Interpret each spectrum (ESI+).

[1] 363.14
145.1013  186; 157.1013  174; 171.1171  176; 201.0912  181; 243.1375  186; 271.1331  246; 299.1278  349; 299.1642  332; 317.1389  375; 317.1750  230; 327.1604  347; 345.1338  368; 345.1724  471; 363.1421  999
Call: Fragments with one fitting formula: 171.1171 C13H15+, 157.1013 C12H13+. It comes off at 5.4 min.

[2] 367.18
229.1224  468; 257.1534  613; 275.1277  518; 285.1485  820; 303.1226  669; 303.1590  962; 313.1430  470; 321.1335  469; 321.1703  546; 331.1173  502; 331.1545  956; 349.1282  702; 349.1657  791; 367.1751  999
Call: Reads as calcium adduct ion (CaC18H31O5+). Confidence 0.54. It comes off at 5.4 min.

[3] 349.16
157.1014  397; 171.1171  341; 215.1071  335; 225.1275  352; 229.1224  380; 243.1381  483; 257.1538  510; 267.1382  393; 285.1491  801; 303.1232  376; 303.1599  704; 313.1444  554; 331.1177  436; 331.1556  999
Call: Fragments with one fitting formula: 171.1171 C13H15+, 157.1014 C12H13+. It comes off at 5.4 min.

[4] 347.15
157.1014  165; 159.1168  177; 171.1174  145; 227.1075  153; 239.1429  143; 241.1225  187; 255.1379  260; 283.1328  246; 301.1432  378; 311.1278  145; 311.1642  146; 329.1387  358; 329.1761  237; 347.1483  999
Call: Fragments with one fitting formula: 171.1174 C13H15+, 159.1168 C12H15+, 157.1014 C12H13+. It comes off at 5.4 min.

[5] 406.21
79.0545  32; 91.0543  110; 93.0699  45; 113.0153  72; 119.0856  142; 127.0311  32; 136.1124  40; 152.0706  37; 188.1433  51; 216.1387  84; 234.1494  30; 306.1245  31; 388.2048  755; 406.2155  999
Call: Fragments with one fitting formula: 136.1124 C9H14N+, 119.0856 C9H11+, 93.0699 C7H9+, 91.0543 C7H7+. It comes off at 5.5 min.

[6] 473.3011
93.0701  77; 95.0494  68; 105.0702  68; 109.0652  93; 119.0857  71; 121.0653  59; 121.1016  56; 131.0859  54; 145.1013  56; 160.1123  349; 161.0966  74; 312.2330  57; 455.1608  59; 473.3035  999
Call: Fragments with one fitting formula: 160.1123 C11H14N+, 131.0859 C10H11+, 121.1016 C9H13+, 121.0653 C8H9O+, 119.0857 C9H11+, 109.0652 C7H9O+, 105.0702 C8H9+, 95.0494 C6H7O+, 93.0701 C7H9+. It comes off at 5.5 min.

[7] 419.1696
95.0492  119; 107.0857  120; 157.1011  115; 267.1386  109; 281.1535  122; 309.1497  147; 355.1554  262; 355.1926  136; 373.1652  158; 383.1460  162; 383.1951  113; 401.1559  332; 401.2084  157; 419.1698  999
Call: Fragments with one fitting formula: 157.1011 C12H13+, 107.0857 C8H11+, 95.0492 C6H7O+. It comes off at 5.5 min.

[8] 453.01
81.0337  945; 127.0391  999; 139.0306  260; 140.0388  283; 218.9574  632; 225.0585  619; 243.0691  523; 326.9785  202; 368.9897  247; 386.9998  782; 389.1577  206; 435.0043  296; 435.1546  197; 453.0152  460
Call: Fragments with one fitting formula: 127.0391 C6H7O3+, 81.0337 C5H5O+. It comes off at 5.6 min.

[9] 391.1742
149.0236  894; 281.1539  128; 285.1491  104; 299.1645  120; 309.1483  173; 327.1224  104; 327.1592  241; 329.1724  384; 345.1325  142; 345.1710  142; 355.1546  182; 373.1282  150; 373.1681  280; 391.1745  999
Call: No confident match or formula. It comes off at 5.6 min.

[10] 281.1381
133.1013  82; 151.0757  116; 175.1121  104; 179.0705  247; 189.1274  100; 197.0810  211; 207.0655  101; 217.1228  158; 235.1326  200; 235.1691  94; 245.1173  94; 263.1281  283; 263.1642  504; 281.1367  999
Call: No annotation. It comes off at 5.6 min.

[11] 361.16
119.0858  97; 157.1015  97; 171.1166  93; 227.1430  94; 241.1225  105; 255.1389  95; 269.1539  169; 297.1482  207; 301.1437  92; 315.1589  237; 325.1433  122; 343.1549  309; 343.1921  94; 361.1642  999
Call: Fragments with one fitting formula: 171.1166 C13H15+, 157.1015 C12H13+, 119.0858 C9H11+. It comes off at 5.6 min.

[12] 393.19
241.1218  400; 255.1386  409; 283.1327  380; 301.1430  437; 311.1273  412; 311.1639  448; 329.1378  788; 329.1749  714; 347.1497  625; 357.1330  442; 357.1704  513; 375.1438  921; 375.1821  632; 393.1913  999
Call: Unknown. It comes off at 5.6 min.

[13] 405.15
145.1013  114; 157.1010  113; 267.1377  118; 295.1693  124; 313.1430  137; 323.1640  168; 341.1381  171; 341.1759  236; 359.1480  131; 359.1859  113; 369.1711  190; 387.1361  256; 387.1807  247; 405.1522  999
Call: Reads as metal adduct ion. Confidence 0.74. It comes off at 5.6 min.

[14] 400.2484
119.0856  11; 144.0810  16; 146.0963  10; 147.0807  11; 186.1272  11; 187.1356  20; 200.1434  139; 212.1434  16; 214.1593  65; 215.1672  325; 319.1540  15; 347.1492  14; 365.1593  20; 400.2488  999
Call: Fragments with one fitting formula: 144.0810 C10H10N+. It comes off at 5.6 min.

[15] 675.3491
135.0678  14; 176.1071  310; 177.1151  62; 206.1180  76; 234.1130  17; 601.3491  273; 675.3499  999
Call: Unassigned. It comes off at 5.7 min.

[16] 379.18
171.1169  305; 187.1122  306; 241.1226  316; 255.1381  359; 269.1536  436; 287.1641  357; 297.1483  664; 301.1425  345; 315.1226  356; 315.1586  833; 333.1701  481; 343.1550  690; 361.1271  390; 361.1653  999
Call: Reads as calcium adduct ion (CaC16H34NO4Cl+). Confidence 0.55. It comes off at 5.7 min.

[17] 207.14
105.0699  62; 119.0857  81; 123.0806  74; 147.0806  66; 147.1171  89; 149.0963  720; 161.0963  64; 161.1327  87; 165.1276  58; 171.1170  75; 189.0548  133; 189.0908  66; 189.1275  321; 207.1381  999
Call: Fragments with one fitting formula: 165.1276 C11H17O+, 161.1327 C12H17+, 149.0963 C10H13O+, 147.1171 C11H15+, 123.0806 C8H11O+, 119.0857 C9H11+, 105.0699 C8H9+. It comes off at 5.8 min.

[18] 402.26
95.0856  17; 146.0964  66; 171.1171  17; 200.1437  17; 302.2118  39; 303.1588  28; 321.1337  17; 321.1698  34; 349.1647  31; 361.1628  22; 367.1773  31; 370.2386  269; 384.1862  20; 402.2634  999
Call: Fragments with one fitting formula: 171.1171 C13H15+, 146.0964 C10H12N+, 95.0856 C7H11+. It comes off at 5.9 min.

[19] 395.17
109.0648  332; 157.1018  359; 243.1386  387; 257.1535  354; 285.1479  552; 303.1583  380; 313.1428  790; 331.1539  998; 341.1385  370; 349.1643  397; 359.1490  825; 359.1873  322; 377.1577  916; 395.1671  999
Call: Fragments with one fitting formula: 157.1018 C12H13+, 109.0648 C7H9O+. It comes off at 5.9 min.

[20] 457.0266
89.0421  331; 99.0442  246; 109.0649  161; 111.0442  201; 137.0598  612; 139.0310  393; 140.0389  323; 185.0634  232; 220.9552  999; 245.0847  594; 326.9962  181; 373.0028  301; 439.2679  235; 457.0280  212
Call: Fragments with one fitting formula: 111.0442 C6H7O2+, 109.0649 C7H9O+, 99.0442 C5H7O2+. It comes off at 5.9 min.

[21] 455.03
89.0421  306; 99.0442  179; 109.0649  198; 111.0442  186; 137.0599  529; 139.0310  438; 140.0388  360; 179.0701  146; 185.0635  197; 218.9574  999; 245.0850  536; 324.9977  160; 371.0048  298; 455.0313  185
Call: Fragments with one fitting formula: 111.0442 C6H7O2+, 109.0649 C7H9O+, 99.0442 C5H7O2+. It comes off at 5.9 min.

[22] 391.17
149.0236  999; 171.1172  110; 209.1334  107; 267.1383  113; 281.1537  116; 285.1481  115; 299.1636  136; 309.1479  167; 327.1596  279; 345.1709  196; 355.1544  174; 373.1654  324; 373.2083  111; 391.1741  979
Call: Reads as calcium adduct ion (CaC16H33NO5S+). Confidence 0.53. It comes off at 6.0 min.

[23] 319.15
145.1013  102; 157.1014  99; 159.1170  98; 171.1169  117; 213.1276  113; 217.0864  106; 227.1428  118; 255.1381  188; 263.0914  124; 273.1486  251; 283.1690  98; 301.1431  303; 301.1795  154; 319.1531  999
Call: Fragments with one fitting formula: 159.1170 C12H15+, 157.1014 C12H13+. It comes off at 6.0 min.

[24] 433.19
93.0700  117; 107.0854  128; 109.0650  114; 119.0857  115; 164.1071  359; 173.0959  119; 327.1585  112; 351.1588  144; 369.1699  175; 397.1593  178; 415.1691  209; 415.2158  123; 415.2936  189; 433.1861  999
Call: Fragments with one fitting formula: 164.1071 C10H14NO+, 119.0857 C9H11+, 109.0650 C7H9O+, 107.0854 C8H11+, 93.0700 C7H9+. It comes off at 6.0 min.

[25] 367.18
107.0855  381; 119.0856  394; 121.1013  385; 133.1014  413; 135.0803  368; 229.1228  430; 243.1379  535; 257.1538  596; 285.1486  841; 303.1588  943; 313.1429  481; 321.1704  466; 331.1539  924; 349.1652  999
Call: Reads as calcium adduct ion (CaC18H31O5+). Confidence 0.54. It comes off at 6.0 min.

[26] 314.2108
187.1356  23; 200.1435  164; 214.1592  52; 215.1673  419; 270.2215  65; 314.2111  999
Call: No annotation. It comes off at 6.1 min.

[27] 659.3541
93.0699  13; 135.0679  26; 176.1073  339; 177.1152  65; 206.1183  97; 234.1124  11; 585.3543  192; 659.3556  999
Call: Not annotated. It comes off at 6.1 min.

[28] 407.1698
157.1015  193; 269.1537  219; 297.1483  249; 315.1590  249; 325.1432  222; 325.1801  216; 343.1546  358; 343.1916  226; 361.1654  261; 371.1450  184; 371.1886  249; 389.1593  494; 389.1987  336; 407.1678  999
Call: Fragments with one fitting formula: 157.1015 C12H13+. It comes off at 6.1 min.

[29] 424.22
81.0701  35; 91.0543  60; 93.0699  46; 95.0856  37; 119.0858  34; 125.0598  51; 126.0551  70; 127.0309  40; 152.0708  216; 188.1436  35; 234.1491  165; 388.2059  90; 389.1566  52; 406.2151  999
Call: Fragments with one fitting formula: 152.0708 C8H10NO2+, 126.0551 C6H8NO2+, 125.0598 C7H9O2+, 91.0543 C7H7+. It comes off at 6.1 min.

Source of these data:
Source given for the study: environmental samples
Acquired on: Q Exactive
Method: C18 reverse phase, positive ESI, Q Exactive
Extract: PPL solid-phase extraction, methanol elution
Material: seawater dissolved organic matter
Latitude and longitude as deposited: 34.85 N, 121.48 W
Project: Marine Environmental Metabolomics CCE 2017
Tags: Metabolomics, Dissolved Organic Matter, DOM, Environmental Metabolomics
